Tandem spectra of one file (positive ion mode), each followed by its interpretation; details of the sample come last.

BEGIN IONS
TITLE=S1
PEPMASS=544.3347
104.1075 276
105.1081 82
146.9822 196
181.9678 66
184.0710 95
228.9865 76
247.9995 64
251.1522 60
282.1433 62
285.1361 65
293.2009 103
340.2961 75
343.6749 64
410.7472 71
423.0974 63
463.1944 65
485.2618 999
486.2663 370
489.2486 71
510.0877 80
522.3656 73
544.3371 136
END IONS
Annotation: A weak lead: LPC 18:1, C26H52NO7P, [M+Na]+. Confidence 0.61. Eluted at 9.4 min.
Peak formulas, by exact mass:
544.3371 = C26H52NNaO7P+ precursor
485.2618 = C23H43NaO7P+ (C3H9N lost)
146.9822 = C2H5NaO4P+
104.1075 = C5H14NO+

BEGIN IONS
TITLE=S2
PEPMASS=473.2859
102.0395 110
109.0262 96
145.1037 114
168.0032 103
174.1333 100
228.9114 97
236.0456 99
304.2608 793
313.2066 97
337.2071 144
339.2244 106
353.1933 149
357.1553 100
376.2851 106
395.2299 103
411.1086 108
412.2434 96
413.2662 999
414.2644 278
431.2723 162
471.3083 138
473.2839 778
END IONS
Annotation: Best ion formula, uncertain: C26H42NaO6+. A better scan would help confirm this. Confidence 0.83. Eluted at 8.1 min.
Peak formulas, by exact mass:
473.2839 = C26H42NaO6+ precursor
413.2662 = C24H38NaO4+ (C2H4O2 lost)
109.0262 = C4H6NaO2+

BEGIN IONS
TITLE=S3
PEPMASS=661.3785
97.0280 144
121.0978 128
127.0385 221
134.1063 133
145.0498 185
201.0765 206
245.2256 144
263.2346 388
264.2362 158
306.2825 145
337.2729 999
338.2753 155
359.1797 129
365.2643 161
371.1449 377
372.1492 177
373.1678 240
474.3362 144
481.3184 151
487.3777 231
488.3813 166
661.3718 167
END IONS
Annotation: Best ion formula, uncertain: C33H57O13+. Confidence 0.87. Eluted at 8.5 min.
Peak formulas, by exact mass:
661.3718 = C33H57O13+ precursor
487.3777 = C31H51O4+
373.1678 = C14H29O11+
359.1797 = C28H23+
337.2729 = C21H37O3+
263.2346 = C18H31O+
245.2256 = C18H29+
201.0765 = C9H13O5+
145.0498 = C6H9O4+
127.0385 = C6H7O3+
97.0280 = C5H5O2+

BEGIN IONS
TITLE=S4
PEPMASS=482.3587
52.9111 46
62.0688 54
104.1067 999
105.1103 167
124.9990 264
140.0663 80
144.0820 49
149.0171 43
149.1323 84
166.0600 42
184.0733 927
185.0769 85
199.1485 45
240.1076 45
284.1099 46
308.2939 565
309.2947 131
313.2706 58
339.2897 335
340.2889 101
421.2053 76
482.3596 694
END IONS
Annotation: Probably LPC O-16:0, C24H52NO6P, as [M+H]+. A better scan would help confirm this. Confidence 0.84. Eluted at 9.3 min.
Peak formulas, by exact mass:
482.3596 = C24H53NO6P+ precursor
339.2897 = C21H39O3+
199.1485 = C15H19+
184.0733 = C5H15NO4P+
149.1323 = C11H17+
124.9990 = C2H6O4P+
104.1067 = C5H14NO+

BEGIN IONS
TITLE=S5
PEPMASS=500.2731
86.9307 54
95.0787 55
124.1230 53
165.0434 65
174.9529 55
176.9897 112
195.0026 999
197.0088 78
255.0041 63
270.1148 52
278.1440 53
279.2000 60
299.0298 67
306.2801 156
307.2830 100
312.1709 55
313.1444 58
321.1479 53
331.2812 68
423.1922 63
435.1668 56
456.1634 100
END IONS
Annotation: A weak lead: LPE 18:2, C23H44NO7P, [M+Na]+. Confidence 0.59. Eluted at 8.6 min.
Peak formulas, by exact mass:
331.2812 = C19H39O4+
306.2801 = C20H36NO+
195.0026 = C3H9NaO6P+

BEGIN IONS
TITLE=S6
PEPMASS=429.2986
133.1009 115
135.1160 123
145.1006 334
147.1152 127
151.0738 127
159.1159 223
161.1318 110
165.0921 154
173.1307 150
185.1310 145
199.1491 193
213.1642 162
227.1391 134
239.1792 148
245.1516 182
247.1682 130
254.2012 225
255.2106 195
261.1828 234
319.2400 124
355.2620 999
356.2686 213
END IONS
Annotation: Likely formula C27H44O6 ([M+H-2H2O]+, ion C27H41O4+). Class: Steroids and steroid derivatives. Confidence 0.82. Eluted at 8.6 min.
Candidates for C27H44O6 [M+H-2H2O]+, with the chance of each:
0.19 CCC(=O)OC1CCC2(C)C(C1)CC(O)C1C2CC(O)C2(C)C(C(C)CCC(=O)O)CCC12 (in silico)
0.81 not listed
Peak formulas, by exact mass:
356.2686 = C24H36O2+•
355.2620 = C24H35O2+ (C3H6O2 lost)
319.2400 = C24H31+
261.1828 = C17H25O2+
255.2106 = C19H27+
254.2012 = C19H26+•
247.1682 = C16H23O2+
245.1516 = C16H21O2+
239.1792 = C18H23+
213.1642 = C16H21+
185.1310 = C14H17+
161.1318 = C12H17+
159.1159 = C12H15+
145.1006 = C11H13+
135.1160 = C10H15+
133.1009 = C10H13+

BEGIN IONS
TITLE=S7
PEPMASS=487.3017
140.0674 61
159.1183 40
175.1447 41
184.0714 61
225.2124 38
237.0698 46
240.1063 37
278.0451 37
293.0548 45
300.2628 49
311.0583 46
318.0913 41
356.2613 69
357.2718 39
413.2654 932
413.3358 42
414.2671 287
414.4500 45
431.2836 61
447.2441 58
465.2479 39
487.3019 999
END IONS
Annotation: Best ion formula, uncertain: C27H44NaO6+. A better scan would help confirm this. Confidence 0.74. Eluted at 8.6 min.

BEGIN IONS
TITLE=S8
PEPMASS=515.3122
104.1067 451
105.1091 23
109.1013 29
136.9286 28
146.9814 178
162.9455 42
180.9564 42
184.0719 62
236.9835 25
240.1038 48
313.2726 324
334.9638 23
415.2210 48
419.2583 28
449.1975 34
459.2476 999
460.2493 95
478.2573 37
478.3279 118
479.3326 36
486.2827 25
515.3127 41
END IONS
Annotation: Losses from the precursor: C4H8 to 459.2476. By mass alone: 104.1067 C5H14NO+. Eluted at 9.1 min.

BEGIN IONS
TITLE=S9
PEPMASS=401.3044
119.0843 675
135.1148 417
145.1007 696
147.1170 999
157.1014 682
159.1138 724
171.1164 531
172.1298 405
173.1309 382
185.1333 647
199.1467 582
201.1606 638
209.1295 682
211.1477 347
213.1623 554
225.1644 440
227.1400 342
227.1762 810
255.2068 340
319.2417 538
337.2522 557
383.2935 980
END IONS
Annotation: [M+H-2H2O]+ of C26H44O5; probably CCOC(=O)CCC(C)C1CCC2C3C(O)CC4CC(O)CCC4(C)C3CC(O)C12C or a near isomer. Class: Steroids and steroid derivatives. Confidence 0.78. Eluted at 8.7 min.
Candidates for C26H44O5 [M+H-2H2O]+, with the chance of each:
0.40 CCOC(=O)CCC(C)C1CCC2C3C(O)CC4CC(O)CCC4(C)C3CC(O)C12C
0.05 CCOC(=O)CCC(C)C1CCC2C3C(O)C(O)C4CC(O)CCC4(C)C3CCC12C
0.05 CCOC(=O)CC(O)C(C)C1CCC2C3CCC4CC(O)CCC4(C)C3CC(O)C12C
0.50 not listed
Peak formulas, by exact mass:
383.2935 = C26H39O2+ (H2O lost)
337.2522 = C24H33O+ (C2H8O2 lost)
319.2417 = C24H31+ (C2H10O3 lost)
225.1644 = C17H21+
213.1623 = C16H21+
211.1477 = C16H19+
199.1467 = C15H19+
173.1309 = C13H17+
171.1164 = C13H15+
157.1014 = C12H13+
147.1170 = C11H15+
145.1007 = C11H13+
119.0843 = C9H11+

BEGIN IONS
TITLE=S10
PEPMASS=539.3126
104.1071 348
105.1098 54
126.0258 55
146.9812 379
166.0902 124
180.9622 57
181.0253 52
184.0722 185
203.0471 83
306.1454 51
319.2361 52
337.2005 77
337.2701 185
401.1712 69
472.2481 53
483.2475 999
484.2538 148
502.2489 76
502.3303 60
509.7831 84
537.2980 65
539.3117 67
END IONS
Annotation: Losses from the precursor: C4H8 to 483.2475. By mass alone: 104.1071 C5H14NO+. Eluted at 8.8 min.

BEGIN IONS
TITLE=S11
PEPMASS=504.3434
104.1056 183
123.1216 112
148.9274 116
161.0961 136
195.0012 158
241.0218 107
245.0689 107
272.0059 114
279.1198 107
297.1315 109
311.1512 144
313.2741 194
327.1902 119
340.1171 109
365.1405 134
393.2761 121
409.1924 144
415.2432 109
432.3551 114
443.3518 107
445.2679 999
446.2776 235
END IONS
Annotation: A weak lead: LPC O-16:0, C24H52NO6P, [M+Na]+. A better scan would help confirm this. Confidence 0.55. Eluted at 9.4 min.
Peak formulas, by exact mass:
445.2679 = C21H43NaO6P+ (C3H9N lost)
393.2761 = C20H42O5P+
327.1902 = C14H32O6P+
313.2741 = C19H37O3+
195.0012 = C3H9NaO6P+
161.0961 = C11H13O+

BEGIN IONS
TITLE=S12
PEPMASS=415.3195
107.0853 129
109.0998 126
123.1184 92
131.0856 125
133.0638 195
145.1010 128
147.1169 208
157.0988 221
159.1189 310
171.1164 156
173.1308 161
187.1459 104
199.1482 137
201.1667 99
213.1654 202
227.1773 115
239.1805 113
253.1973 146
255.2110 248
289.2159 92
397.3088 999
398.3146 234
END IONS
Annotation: Likely formula C27H46O5 ([M+H-2H2O]+, ion C27H43O3+). Class: Steroids and steroid derivatives. Confidence 0.87. Eluted at 8.6 min.
Candidates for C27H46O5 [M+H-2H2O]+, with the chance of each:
0.10 1beta,3alpha,7alpha-trihydroxy-5beta-cholestan-26-oic acid, CC(CCCC(C)C1CCC2C3C(O)CC4CC(O)CC(O)C4(C)C3CCC12C)C(=O)O
0.09 trihydroxycholestanoic acid, CC(CCCC(C)C1CCC2C3C(O)CC4CC(O)CCC4(C)C3CC(O)C12C)C(=O)O
0.05 CC(CCCC(C)C1CC(O)C2C3C(O)CC4CC(O)CCC4(C)C3CCC12C)C(=O)O
0.76 not listed
Peak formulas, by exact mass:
397.3088 = C27H41O2+ (H2O lost)
289.2159 = C19H29O2+
255.2110 = C19H27+
199.1482 = C15H19+
171.1164 = C13H15+
147.1169 = C11H15+
145.1010 = C11H13+
133.0638 = C9H9O+
131.0856 = C10H11+
109.0998 = C8H13+
107.0853 = C8H11+

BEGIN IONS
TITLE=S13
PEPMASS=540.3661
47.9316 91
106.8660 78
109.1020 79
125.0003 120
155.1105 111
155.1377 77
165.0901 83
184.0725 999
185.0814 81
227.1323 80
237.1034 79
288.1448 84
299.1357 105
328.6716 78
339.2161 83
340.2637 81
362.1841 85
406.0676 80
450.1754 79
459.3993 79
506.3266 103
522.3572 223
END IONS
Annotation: Best ion formula, uncertain: C26H55NO8P+. Confidence 0.77. Eluted at 7.9 min.
Peak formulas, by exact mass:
522.3572 = C26H53NO7P+ (H2O lost)
185.0814 = C9H13O4+
184.0725 = C5H15NO4P+
165.0901 = C10H13O2+
125.0003 = C2H6O4P+
109.1020 = C8H13+

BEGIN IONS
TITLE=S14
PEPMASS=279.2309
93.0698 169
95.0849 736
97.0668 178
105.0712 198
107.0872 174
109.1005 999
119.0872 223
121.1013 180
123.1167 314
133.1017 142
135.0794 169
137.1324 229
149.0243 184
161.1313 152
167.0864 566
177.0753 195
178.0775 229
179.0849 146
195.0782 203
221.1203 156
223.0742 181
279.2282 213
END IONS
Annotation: Composition C18H31O2+; not identified further. Eluted at 9.1 min.

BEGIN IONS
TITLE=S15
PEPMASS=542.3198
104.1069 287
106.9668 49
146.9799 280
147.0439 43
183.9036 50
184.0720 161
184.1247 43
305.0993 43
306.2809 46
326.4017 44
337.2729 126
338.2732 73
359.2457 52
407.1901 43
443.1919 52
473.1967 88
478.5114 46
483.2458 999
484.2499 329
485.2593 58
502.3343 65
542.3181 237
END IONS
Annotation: Likely formula C26H50NO7P ([M+Na]+, ion C26H50NNaO7P+). Class: Glycerophospholipids. Confidence 0.93. Eluted at 8.8 min.
Peak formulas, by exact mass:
542.3181 = C26H50NNaO7P+ precursor
483.2458 = C23H41NaO7P+ (C3H9N lost)
147.0439 = C9H7O2+
104.1069 = C5H14NO+

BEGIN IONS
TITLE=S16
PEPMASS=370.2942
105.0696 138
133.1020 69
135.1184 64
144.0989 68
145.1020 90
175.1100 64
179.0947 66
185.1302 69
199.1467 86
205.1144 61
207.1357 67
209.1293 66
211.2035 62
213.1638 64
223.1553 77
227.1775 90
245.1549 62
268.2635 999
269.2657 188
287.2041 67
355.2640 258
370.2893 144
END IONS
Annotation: Best ion formula, uncertain: C21H40NO4+. Confidence 0.54. Eluted at 8.0 min.
Peak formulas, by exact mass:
268.2635 = C17H34NO+
199.1467 = C15H19+
133.1020 = C10H13+
105.0696 = C8H9+

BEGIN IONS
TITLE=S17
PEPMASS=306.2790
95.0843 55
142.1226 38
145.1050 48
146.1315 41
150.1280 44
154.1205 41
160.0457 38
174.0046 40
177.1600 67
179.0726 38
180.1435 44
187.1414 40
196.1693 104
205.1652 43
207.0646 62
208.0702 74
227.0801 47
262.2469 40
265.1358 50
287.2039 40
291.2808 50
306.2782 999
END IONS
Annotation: Best ion formula, uncertain: C20H36NO+. Eluted at 8.5 min.

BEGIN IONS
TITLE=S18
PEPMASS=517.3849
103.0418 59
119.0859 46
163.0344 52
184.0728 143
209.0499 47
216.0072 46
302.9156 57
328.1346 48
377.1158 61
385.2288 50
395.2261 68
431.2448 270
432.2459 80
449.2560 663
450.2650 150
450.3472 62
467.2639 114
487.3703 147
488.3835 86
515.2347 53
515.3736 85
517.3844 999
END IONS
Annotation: By mass alone: 119.0859 C9H11+. Eluted at 8.2 min.

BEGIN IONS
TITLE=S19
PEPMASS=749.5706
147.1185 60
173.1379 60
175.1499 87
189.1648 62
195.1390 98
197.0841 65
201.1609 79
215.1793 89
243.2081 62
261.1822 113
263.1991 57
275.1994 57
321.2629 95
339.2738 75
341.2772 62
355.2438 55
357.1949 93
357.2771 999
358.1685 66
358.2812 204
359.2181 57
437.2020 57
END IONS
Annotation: Best ion formula, uncertain: C48H77O6+. A better scan would help confirm this. Confidence 0.78. Eluted at 8.2 min.
Peak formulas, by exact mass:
357.2771 = C24H37O2+
321.2629 = C17H37O5+
275.1994 = C18H27O2+
263.1991 = C17H27O2+
215.1793 = C16H23+

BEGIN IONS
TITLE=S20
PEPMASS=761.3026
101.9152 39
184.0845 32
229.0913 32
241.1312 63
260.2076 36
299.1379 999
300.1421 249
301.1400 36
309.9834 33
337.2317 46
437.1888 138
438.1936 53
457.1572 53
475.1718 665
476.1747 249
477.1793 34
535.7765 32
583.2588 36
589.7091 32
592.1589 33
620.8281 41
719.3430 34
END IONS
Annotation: Best ion formula, uncertain: C39H45N4O12+. Confidence 0.69. Eluted at 8.0 min.
Candidates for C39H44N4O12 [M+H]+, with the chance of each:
0.30 Bilirubin glucuronide, C=CC1=C(C)C(=Cc2[nH]c(Cc3[nH]c(C=C4NC(=O)C(C)=C4C=C)c(C)c3CCC(=O)O)c(CCC(=O)OC3OC(C(=O)O)C(O)C(O)C3O)c2C)NC1=O
0.12 mono(glucosyluronic acid)bilirubin, C=CC1=C(C)C(=Cc2[nH]c(Cc3[nH]c(C=C4NC(=O)C(C)=C4C=C)c(C)c3CCC(=O)OC3OC(C(=O)O)C(O)C(O)C3O)c(CCC(=O)O)c2C)NC1=O
0.08 C=CC1=C(C)C(=Cc2[nH]c(Cc3[nH]c(C=C4NC(=O)C(C)=C4C=C)c(C)c3CCC(=O)O)c(CCC(=O)OC3C(O)OC(C(=O)O)C(O)C3O)c2C)NC1=O
0.50 not listed
Peak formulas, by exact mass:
337.2317 = C15H33N2O6+
299.1379 = C17H19N2O3+

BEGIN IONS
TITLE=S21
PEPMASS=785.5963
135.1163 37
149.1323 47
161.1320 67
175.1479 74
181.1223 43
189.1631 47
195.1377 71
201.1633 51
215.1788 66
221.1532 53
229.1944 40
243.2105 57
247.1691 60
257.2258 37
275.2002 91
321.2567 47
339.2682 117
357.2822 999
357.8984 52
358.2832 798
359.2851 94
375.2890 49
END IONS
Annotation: Composition C48H81O8+; not identified further. Eluted at 8.2 min.

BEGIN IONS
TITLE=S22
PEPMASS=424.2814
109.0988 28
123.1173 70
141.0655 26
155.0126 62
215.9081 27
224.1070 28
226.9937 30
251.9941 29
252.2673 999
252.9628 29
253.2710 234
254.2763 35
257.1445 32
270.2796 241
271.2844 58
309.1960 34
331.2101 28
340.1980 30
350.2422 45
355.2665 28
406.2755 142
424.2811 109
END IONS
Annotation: A weak lead: LPE O-15:1, C20H42NO6P, [M+H]+. Confidence 0.82. Eluted at 8.9 min.
Peak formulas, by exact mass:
424.2811 = C20H43NO6P+ precursor
350.2422 = C17H37NO4P+ (C3H6O2 lost)
270.2796 = C17H36NO+
252.2673 = C17H34N+
123.1173 = C9H15+

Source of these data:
The study covers: Homo sapiens, Rattus norvegicus
Acquired on: maXis
Preparation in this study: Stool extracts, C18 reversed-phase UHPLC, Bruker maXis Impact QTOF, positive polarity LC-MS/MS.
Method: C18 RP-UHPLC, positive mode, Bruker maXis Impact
Material: stool
Dataset: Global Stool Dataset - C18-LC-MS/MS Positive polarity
